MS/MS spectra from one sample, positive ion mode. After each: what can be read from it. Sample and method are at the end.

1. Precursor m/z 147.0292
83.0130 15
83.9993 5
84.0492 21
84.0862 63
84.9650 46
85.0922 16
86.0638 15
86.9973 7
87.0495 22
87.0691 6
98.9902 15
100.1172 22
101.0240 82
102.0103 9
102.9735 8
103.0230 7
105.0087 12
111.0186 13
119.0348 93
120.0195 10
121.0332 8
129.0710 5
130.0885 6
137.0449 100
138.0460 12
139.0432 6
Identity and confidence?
Likely formula C5H6O5 ([M+H]+, ion C5H7O5+). Much of the strong signal is not assigned to this ion. Observed at 21 s.

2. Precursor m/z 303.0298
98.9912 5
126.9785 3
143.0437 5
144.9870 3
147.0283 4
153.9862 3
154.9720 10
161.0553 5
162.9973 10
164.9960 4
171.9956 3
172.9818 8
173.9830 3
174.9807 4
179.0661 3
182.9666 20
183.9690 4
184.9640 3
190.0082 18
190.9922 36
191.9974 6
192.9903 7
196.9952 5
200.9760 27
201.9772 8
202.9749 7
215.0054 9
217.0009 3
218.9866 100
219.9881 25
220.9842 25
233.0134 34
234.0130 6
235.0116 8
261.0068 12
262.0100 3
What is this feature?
Reads as inorganic or metal-containing ion. (p = 0.80). Observed at 21 s.

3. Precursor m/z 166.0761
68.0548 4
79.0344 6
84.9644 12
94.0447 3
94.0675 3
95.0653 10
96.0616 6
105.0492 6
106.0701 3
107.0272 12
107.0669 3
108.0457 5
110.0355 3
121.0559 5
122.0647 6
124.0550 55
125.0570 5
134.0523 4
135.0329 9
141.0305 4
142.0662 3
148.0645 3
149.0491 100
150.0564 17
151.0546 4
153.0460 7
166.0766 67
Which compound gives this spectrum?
Likely calcium adduct ion: CaC4H16NO3+. (p = 0.53). Observed at 27 s.

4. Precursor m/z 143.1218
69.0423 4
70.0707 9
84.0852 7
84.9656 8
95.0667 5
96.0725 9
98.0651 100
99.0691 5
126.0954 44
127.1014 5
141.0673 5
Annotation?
Losses from the precursor: NH3 to 126.0954, C2H7N to 98.0651. Observed at 31 s.

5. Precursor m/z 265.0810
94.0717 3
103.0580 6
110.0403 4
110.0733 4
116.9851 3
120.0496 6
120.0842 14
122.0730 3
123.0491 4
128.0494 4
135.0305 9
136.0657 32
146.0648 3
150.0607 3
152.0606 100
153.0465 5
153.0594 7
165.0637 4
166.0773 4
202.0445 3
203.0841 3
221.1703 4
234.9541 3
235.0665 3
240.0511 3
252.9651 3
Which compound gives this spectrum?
Ranked ion formulas (unconfirmed): C10H12F3N2O3+ (score 0.18, explains 75%). Observed at 54 s.

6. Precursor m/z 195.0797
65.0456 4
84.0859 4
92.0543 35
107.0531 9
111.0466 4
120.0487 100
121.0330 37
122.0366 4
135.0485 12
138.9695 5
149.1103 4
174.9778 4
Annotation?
Ranked ion formulas (unconfirmed): C6H15N2O3S+ (score 0.41, explains 67%). Losses from the precursor: C2H5NO2 to 120.0487. Observed at 73 s.

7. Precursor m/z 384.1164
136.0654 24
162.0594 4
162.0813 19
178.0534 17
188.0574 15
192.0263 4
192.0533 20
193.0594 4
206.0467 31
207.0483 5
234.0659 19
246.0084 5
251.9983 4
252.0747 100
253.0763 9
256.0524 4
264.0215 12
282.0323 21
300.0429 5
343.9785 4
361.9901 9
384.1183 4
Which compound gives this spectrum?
Tentatively S-N6-succinyladenosine, O=C(O)CC(Nc1ncnc2c1ncn2C1OC(CO)C(O)C1O)C(=O)O (C14H17N5O8, [M+H]+). (p = 0.70). Observed at 134 s.
Candidates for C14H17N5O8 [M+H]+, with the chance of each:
  S-N6-succinyladenosine, O=C(O)CC(Nc1ncnc2c1ncn2C1OC(CO)C(O)C1O)C(=O)O: 0.70
  not listed: 0.30
Assigned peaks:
  384.1183: C14H18N5O8+ precursor
  264.0215: C5H6N5O8+
  252.0747: C9H10N5O4+
  234.0659: C11H10N2O4+•
  192.0533: C7H6N5O2+

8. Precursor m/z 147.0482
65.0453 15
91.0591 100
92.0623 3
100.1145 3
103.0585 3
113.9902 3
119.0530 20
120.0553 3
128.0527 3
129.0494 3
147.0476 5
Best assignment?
Ranked ion formulas (unconfirmed): C6H11O2S+ (score 0.44, explains 54%). Losses from the precursor: CO to 119.0530. Observed at 174 s.

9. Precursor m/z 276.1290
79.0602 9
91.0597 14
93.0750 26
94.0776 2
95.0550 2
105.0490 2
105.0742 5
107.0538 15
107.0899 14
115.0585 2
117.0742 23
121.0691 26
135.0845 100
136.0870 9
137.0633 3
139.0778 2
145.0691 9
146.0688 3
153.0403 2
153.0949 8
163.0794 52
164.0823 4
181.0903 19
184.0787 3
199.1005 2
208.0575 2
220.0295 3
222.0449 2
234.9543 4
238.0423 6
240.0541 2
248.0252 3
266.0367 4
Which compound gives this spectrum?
Ion formula probably C12H22NO4S+. (p = 0.66). Observed at 189 s.
Assigned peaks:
  181.0903: C7H17O3S+ loss of C5H5NO
  163.0794: C7H15O2S+
  145.0691: C7H13OS+
  135.0845: C6H15OS+
  121.0691: C5H13OS+
  117.0742: C6H13S+
  107.0538: C4H11OS+
  105.0742: C5H13S+

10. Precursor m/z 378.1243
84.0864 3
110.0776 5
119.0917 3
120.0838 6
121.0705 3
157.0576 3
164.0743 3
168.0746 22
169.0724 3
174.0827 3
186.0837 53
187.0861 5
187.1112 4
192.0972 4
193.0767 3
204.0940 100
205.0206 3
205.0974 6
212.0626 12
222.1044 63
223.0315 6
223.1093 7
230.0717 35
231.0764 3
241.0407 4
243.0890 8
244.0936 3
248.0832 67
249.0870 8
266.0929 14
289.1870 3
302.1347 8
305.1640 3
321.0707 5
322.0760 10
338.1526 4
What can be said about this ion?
Unknown. Observed at 198 s.

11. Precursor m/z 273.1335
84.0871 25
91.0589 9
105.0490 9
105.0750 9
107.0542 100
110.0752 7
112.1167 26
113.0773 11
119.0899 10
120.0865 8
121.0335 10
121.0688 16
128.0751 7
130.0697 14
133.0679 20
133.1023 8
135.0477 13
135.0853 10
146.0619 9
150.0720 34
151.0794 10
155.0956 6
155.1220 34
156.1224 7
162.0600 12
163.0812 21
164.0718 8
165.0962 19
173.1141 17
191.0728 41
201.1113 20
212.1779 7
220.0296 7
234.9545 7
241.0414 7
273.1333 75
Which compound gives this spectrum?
No annotation. Observed at 201 s.

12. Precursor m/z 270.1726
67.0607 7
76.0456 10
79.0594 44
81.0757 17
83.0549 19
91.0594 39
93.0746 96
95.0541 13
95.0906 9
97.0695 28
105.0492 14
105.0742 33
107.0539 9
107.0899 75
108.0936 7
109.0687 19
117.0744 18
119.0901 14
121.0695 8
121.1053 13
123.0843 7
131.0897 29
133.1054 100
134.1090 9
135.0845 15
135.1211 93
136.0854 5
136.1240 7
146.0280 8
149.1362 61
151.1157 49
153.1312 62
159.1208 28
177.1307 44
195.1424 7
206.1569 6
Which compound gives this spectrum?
Ion formula probably C14H24NO4+. The call may need more than this one scan. Much of the strong signal is not assigned to this ion. Observed at 233 s.

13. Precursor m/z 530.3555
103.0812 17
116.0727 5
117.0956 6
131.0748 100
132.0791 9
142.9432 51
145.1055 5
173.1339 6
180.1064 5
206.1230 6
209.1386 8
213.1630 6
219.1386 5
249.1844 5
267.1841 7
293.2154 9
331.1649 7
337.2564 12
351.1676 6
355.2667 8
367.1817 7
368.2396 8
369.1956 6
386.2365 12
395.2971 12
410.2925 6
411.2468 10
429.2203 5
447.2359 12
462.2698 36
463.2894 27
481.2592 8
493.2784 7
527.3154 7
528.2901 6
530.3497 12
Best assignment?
Ion formula probably C24H52NO11+. The call may need more than this one scan. Much of the strong signal is not assigned to this ion. Observed at 282 s.

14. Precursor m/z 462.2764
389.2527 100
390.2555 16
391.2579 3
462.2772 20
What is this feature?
Likely formula C21H42O9 ([M+Na]+, ion C21H42NaO9+). The selected precursor is its M+1 isotope peak. (p = 0.72). Observed at 290 s.

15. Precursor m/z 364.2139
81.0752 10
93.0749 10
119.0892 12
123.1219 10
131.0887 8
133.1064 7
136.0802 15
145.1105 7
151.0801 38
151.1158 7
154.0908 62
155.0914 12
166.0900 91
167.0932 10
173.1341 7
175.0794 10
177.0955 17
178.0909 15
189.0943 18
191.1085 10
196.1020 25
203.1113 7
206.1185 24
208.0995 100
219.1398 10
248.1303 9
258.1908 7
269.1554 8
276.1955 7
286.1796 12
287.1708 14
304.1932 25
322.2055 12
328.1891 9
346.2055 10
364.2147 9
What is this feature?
Losses from the precursor: C2H2O to 322.2055, C2H4O2 to 304.1932. Observed at 314 s.

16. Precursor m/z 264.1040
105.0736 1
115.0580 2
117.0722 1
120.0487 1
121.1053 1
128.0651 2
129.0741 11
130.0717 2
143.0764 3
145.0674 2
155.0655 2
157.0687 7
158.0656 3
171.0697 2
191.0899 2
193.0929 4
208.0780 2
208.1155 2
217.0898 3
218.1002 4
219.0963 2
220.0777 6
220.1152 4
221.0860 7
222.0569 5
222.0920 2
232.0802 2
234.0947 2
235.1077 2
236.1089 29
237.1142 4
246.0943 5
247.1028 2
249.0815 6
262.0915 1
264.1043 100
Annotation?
Losses from the precursor: H2O to 246.0943, CO to 236.1089, C3H6 to 222.0569, CH2O2 to 218.1002. Observed at 353 s.

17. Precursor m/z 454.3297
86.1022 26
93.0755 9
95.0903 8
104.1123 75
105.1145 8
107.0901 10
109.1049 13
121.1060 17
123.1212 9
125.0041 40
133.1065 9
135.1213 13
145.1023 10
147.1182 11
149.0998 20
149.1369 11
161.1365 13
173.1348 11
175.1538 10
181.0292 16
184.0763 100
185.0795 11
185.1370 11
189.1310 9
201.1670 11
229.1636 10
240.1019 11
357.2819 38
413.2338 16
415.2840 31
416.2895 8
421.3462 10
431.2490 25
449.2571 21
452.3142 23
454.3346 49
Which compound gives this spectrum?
Ion formula probably C22H49NO6P+. Observed at 375 s.

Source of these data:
Source: Mus musculus
Acquired on: impact
Method: LC-MS C18 positive ESI, maXis Impact
Health: Chagas disease (infected)
Extract: 50% methanol
Latitude and longitude as deposited: 32.84 N, 117.26 W
Time: day 64 post-infection
Infection phase: post
Material: feces
Treatment: Trypanosoma cruzi infection (CL+Luc)
Keywords: Chagas, fecal, Trypanosoma cruzi
